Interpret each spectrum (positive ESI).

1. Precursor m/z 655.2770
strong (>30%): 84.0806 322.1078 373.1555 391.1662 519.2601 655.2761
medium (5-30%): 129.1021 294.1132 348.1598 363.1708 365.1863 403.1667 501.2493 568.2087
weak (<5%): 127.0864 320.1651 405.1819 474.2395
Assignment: Ion formula probably C36H39N4O8+. (p = 0.63). tR 468 s.

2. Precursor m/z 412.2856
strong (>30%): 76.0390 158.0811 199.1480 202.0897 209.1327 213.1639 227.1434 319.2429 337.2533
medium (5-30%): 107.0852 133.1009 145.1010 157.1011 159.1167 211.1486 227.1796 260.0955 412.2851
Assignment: Precursor loses C2H5NO2 to 337.2533. Ion formula probably C26H38NO3+. This ion alone may not settle the call. (p = 0.61). tR 469 s.

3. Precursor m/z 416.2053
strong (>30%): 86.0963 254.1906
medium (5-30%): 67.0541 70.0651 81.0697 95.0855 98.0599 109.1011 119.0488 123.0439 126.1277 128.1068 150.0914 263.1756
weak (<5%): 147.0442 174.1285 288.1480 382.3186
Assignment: [M+Na]+ of C21H31NO6; best candidate, uncertain: Spliceostatin G, CC(=O)OC(C)C=CC(=O)NC1CC(C)C(CC=C(C)C=CC(=O)O)OC1C. This ion alone may not settle the call. (p = 0.67). tR 469 s.

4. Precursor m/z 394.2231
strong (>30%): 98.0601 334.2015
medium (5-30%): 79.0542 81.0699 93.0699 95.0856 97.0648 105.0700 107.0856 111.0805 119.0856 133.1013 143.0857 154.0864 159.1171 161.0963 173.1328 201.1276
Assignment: Precursor loses C2H4O2 to 334.2015. Assigned ions: 334.2015 C19H28NO4+, 173.1328 C13H17+, 161.0963 C11H13O+, 98.0601 C5H8NO+. Likely Spliceostatin G, CC(=O)OC(C)C=CC(=O)NC1CC(C)C(CC=C(C)C=CC(=O)O)OC1C (C21H31NO6, [M+H]+). (p = 0.72). tR 469 s.
Possible structures for C21H31NO6 [M+H]+ (probability): Spliceostatin G, CC(=O)OC(C)C=CC(=O)NC1CC(C)C(CC=C(C)C=CC(=O)O)OC1C: 72%; not listed: 28%

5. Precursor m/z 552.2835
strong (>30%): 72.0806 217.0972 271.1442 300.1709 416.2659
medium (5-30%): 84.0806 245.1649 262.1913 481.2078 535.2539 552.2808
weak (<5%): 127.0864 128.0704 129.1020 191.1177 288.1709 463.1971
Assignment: Fragment formulas: 271.1442 C16H19N2O2+, 72.0806 C4H10N+. Ion C29H38N5O6+, likely [M+H]+ of C29H37N5O6; structure open. (p = 0.78). tR 469 s.

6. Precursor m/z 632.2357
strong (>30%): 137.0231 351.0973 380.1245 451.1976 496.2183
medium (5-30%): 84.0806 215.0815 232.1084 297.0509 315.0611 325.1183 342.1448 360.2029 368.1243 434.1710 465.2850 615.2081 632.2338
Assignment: Small ions: 84.0806 C5H10N+. Commonly read as 84.0806 (lysine or pipecolate immonium), though other structures fit. tR 472 s.

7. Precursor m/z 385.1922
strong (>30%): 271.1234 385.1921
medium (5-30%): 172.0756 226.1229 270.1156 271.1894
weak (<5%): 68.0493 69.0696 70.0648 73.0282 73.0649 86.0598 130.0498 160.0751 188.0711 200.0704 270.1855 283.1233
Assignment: Ranked ion formulas (unconfirmed): C25H25N2O2+ (score 0.17, explains 83%). tR 472 s.

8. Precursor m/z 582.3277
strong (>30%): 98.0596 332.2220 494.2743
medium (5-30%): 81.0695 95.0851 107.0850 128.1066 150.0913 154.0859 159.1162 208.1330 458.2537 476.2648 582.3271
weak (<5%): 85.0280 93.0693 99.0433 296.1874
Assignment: Assigned ions: 494.2743 C26H40NO8+, 476.2648 C26H38NO7+, 332.2220 C20H30NO3+, 208.1330 C12H18NO2+, 154.0859 C8H12NO2+, 98.0596 C5H8NO+. Ion C30H48NO10+, likely [M+H]+ of C30H47NO10; structure open. (p = 0.71). tR 473 s.

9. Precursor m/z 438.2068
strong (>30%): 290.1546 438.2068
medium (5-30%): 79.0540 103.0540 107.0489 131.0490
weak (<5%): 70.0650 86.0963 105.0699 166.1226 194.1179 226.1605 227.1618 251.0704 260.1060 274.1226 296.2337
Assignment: Small ions: 107.0489 C7H7O+, 105.0699 C8H9+, 103.0540 C8H7+, 79.0540 C6H7+. Ranked ion formulas (unconfirmed): C21H32N3O5S+ (score 0.19, explains 94%). tR 473 s.

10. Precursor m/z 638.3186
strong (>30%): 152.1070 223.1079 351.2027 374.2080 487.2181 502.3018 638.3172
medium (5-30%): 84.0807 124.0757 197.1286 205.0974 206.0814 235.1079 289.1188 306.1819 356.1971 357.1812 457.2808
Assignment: Ion C33H44N5O8+, likely [M+H]+ of C33H43N5O8; structure open. (p = 0.83). tR 474 s.

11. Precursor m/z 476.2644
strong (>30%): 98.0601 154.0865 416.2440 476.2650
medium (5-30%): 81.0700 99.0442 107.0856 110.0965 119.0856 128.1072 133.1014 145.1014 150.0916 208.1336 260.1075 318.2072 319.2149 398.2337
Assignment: Precursor loses C2H4O2 to 416.2440. Fragment formulas: 416.2440 C24H34NO5+, 98.0601 C5H8NO+. Ion C26H38NO7+, likely [M+H]+ of C26H37NO7; structure open. (p = 0.73). tR 474 s.

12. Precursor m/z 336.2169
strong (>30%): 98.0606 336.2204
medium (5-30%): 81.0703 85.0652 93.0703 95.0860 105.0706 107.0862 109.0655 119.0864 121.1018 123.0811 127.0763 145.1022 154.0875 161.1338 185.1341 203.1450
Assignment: Fragment formulas: 107.0862 C8H11+, 98.0606 C5H8NO+, 81.0703 C6H9+. Ion C19H30NO4+, likely [M+H]+ of C19H29NO4; structure open. (p = 0.78). tR 476 s.

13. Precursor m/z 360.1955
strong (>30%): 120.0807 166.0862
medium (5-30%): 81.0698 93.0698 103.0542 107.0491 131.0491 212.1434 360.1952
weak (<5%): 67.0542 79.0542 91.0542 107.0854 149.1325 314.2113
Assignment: Ion formula probably C16H30N3O4S+. This spectrum alone may not be enough to confirm it. (p = 0.61). tR 476 s.
Possible structures for C16H29N3O4S [M+H]+ (probability): Met-Pro-Ile, CCC(C)C(NC(=O)C1CCCN1C(=O)C(N)CCSC)C(=O)O: 12%; Met-Pro-Leu, CSCCC(N)C(=O)N1CCCC1C(=O)NC(CC(C)C)C(=O)O: 9%; not listed: 79%

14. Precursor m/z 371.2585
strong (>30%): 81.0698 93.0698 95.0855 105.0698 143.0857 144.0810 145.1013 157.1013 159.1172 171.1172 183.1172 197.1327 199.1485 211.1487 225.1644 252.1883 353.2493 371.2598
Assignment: Ion formula C24H35O3+; adduct and structure open. Class: Steroids and steroid derivatives. (p = 1.00). tR 479 s.

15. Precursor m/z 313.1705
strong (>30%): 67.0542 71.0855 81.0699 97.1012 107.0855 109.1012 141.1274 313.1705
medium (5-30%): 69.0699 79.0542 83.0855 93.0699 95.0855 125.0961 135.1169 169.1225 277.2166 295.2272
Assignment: Small ions: 109.1012 C8H13+, 97.1012 C7H13+, 81.0699 C6H9+, 71.0855 C5H11+, 67.0542 C5H7+. tR 480 s.

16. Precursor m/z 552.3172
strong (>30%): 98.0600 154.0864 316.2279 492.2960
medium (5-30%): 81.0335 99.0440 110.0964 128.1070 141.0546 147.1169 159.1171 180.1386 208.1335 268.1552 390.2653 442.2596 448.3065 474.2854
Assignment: Precursor loses C2H4O2 to 492.2960. Fragments: 492.2960 C27H42NO7+, 316.2279 C20H30NO2+, 154.0864 C8H12NO2+, 98.0600 C5H8NO+. [M+H]+ of C29H45NO9; a weak lead is COC(=O)CC1CC(C)(O)C(O)C(C=CC(C)=CCC2OC(C)C(NC(=O)C=CC(C)OC(C)=O)CC2C)O1 or something close to it. (p = 0.51). tR 480 s.

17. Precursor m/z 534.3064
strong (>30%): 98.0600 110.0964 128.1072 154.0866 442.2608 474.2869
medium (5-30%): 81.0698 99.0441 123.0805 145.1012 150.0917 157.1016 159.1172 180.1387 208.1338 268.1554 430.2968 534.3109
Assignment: [M+H]+ of C29H43NO8; a weak lead is CC(=O)OC(C)C=CC(=O)NC1CC(C)C(CC=C(C)C=CC2OC(CC(=O)O)CC3(CO3)C2C)OC1C or something close to it. (p = 0.50). tR 481 s.

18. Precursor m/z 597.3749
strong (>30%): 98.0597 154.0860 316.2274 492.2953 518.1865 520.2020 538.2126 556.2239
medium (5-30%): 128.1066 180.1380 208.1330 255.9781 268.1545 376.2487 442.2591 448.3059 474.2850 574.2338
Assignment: Small ions: 154.0860 C8H12NO2+. tR 481 s.

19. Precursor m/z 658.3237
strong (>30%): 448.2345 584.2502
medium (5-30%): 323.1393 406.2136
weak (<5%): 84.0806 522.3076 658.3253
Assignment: Main product ions: 584.2502 C32H34N5O6+, 406.2136 C24H28N3O3+, 323.1393 C19H19N2O3+. Ion formula probably C36H44N5O7+. (p = 0.51). tR 483 s.

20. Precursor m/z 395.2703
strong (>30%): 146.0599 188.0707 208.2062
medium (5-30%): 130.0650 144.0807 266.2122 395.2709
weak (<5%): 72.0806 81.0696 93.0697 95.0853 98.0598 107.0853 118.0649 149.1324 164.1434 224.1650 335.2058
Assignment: Small ions: 144.0807 C10H10N+, 130.0650 C9H8N+. Ranked ion formulas (unconfirmed): C25H35N2O2+ (score 0.61, explains 97%). Top candidate: [M+H]+ of C25H34N2O2. tR 483 s.

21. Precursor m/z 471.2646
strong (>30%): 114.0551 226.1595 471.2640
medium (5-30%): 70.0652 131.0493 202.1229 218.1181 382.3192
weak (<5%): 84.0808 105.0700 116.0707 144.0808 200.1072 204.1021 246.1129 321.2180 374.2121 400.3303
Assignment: Assigned ions: 226.1595 C16H20N+, 114.0551 C5H8NO2+. Ion formula probably C30H35N2O3+. (p = 0.63). tR 483 s.

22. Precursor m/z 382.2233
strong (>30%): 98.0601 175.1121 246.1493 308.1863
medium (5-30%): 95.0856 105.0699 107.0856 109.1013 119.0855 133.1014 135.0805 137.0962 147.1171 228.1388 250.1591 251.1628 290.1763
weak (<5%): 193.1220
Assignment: Ion formula probably C20H32NO6+. This ion alone may not settle the call. (p = 0.54). tR 483 s.

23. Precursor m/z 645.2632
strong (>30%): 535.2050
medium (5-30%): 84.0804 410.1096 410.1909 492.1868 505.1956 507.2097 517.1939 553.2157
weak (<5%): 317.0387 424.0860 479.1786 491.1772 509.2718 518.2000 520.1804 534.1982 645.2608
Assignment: Small ions: 84.0804 C5H10N+. Ranked ion formulas (unconfirmed): C30H42N2NaO12+ (score 0.15, explains 98%). tR 483 s.

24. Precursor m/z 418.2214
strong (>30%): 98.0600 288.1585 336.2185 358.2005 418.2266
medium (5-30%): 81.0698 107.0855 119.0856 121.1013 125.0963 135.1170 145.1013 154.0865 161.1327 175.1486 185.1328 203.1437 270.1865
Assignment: Precursor loses C2H4O2 to 358.2005. Small ions: 161.1327 C12H17+, 154.0865 C8H12NO2+, 107.0855 C8H11+, 98.0600 C5H8NO+, 81.0698 C6H9+. tR 484 s.

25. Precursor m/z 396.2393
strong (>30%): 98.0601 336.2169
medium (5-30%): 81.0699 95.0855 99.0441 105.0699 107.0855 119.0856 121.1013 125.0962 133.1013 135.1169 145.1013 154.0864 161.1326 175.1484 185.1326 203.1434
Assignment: Precursor loses C2H4O2 to 336.2169. Ranked ion formulas (unconfirmed): C21H34NO6+ (score 0.65, explains 100%). Under C21H34NO6+: fragments: 336.2169 C19H30NO4+, 107.0855 C8H11+. tR 484 s.

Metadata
Sample origin: Burkholderia
Mass spectrometer: Orbitrap ID-X
Preparation in this study: Culture extracts made by butanol extraction, XAD resin adsorption or methanol pellet extraction; non-targeted LC-MS/MS on an Orbitrap ID-X.
Extract: butanol
Medium: 2S4G
Method: Orbitrap ID-X LC-MS/MS
Study: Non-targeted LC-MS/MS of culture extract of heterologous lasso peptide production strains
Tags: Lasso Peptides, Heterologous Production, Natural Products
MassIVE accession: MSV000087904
